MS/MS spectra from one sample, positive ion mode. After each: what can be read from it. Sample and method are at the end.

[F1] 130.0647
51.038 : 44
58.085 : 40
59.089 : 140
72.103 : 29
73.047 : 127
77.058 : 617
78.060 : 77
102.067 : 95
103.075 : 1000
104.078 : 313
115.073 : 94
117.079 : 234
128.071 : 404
The ion is C9H8N+. This scan alone may not settle the call. RT 0.9 min.

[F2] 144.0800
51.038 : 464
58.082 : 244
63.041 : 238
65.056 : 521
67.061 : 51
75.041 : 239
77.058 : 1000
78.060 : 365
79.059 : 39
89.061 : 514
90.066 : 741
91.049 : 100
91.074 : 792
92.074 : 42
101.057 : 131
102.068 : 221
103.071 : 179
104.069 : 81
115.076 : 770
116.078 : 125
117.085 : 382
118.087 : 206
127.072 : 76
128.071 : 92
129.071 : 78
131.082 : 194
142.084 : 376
Best ion formula, uncertain: C10H10N+. This scan alone may not settle the call. Much of the strong signal is not assigned to this ion. RT 0.9 min.

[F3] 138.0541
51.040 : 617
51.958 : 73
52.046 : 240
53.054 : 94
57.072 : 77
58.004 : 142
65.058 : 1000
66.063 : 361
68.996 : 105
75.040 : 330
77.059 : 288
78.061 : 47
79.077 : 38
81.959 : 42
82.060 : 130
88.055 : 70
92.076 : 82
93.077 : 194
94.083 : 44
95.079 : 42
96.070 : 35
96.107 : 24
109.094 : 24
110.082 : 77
Best ion formula, uncertain: C7H8NO2+. Much of the strong signal is not assigned to this ion. RT 0.9 min.

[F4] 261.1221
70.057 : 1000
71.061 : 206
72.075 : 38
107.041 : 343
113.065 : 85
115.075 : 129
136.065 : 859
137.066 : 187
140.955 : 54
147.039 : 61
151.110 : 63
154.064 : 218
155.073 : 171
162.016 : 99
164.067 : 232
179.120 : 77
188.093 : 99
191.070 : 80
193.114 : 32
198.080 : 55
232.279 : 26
The ion is C14H17N2O3+. This scan alone may not settle the call. Much of the strong signal is not assigned to this ion. RT 1.0 min.

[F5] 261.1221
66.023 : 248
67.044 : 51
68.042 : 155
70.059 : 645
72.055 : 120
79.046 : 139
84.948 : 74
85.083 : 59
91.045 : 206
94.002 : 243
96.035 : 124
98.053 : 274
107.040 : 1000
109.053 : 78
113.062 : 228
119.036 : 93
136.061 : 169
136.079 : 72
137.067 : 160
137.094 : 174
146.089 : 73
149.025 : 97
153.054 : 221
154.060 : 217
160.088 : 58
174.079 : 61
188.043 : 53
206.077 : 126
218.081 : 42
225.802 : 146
The ion is C14H17N2O3+. This scan alone may not settle the call. Much of the strong signal is not assigned to this ion. RT 1.0 min.

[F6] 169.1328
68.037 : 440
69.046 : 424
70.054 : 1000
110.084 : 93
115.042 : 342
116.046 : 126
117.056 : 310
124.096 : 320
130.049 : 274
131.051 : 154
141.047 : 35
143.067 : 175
Likely formula C9H16N2O ([M+H]+, ion C9H17N2O+). This scan alone may not settle the call. Confidence 0.77. RT 1.0 min.
Peak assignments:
- 69.046 = C3H5N2+

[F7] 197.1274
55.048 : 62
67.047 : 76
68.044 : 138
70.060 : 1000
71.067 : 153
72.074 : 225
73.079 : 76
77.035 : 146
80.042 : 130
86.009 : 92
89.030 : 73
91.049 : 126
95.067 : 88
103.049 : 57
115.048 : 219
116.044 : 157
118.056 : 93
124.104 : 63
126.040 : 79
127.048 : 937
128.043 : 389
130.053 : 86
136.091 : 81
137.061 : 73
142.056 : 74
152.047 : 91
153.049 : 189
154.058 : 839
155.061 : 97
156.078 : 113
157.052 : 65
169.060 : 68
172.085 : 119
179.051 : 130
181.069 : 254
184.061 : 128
Best ion formula, uncertain: C10H17N2O2+. This scan alone may not settle the call. Much of the strong signal is not assigned to this ion. RT 1.1 min.

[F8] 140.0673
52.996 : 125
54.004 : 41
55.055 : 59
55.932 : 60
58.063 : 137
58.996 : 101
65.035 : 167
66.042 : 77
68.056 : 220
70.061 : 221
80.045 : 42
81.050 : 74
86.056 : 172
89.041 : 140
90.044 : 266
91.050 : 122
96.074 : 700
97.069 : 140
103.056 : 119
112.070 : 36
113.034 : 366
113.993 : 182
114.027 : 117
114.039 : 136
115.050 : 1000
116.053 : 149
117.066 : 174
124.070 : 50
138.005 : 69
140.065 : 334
Best ion formula, uncertain: C5H11NNaO2+. This scan alone may not settle the call. Much of the strong signal is not assigned to this ion. RT 1.1 min.

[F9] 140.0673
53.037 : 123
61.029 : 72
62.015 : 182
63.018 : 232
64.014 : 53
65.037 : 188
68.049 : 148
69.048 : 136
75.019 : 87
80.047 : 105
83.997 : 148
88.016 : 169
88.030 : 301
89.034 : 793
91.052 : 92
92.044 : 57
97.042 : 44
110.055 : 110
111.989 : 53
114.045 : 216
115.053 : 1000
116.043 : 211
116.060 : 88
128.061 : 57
Best ion formula, uncertain: C5H11NNaO2+. This scan alone may not settle the call. Much of the strong signal is not assigned to this ion. RT 1.1 min.

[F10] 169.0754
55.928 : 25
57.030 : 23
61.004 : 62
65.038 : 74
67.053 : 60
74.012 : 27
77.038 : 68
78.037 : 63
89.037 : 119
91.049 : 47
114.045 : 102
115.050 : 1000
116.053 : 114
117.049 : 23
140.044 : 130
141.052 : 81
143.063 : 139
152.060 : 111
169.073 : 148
The ion is C11H9N2+. This scan alone may not settle the call. Much of the strong signal is not assigned to this ion. RT 1.1 min.

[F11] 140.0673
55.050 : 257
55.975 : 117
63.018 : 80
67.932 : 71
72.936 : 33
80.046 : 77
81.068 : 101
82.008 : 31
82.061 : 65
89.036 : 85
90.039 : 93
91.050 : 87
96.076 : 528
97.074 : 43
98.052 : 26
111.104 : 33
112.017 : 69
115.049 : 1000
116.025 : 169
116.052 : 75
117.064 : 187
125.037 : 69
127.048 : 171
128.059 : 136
Best ion formula, uncertain: C5H11NNaO2+. This scan alone may not settle the call. Much of the strong signal is not assigned to this ion. RT 1.1 min.

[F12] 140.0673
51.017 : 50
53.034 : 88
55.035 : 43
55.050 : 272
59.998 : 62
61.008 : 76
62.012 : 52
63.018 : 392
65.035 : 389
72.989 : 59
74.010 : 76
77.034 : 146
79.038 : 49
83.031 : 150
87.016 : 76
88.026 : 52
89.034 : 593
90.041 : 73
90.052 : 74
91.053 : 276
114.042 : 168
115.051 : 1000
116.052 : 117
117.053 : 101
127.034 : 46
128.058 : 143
Best ion formula, uncertain: C5H11NNaO2+. This scan alone may not settle the call. Much of the strong signal is not assigned to this ion. RT 1.1 min.

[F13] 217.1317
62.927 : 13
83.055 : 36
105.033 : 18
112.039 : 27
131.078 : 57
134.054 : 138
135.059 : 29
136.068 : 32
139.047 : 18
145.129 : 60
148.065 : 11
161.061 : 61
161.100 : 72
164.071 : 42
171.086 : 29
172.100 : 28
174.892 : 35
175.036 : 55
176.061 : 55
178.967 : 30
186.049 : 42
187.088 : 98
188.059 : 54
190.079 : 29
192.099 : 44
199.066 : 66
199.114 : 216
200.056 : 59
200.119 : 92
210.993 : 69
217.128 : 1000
Best ion formula, uncertain: C11H18N2NaO+. Another ion of the same compound would help confirm this. RT 1.1 min.

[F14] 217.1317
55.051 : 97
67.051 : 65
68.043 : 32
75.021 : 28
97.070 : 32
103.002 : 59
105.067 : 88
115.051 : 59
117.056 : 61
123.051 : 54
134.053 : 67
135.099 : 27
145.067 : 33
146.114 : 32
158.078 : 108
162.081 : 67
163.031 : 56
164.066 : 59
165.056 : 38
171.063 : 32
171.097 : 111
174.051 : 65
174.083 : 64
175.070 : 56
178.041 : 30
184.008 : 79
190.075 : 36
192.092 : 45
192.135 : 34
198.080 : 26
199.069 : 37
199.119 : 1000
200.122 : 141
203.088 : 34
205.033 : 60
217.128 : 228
Best ion formula, uncertain: C11H18N2NaO+. Another ion of the same compound would help confirm this. Confidence 0.58. RT 1.1 min.
Peak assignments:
- 217.128 = C11H18N2NaO+ precursor
- 199.119 = C11H16N2Na+ (H2O lost)

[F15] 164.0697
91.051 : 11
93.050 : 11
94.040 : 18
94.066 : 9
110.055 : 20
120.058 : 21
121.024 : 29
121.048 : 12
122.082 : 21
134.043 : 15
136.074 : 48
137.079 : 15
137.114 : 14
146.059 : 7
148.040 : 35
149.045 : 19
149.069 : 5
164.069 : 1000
Best ion formula, uncertain: C9H10NO2+. RT 1.1 min.

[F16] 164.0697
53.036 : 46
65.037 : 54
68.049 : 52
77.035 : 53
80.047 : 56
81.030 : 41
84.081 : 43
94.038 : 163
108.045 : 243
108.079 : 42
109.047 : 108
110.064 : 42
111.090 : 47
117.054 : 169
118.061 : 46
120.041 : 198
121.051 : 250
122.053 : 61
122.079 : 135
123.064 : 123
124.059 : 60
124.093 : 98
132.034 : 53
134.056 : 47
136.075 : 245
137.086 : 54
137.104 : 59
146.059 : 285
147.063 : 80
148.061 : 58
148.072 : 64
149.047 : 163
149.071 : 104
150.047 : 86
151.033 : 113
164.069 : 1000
Likely formula C9H9NO2 ([M+H]+, ion C9H10NO2+). RT 1.1 min.

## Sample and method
Organism or sample type: Antarctic bacteria
Acquired on: Agilent QTOF
This injection: treatment: untreated control; medium: YES
Project: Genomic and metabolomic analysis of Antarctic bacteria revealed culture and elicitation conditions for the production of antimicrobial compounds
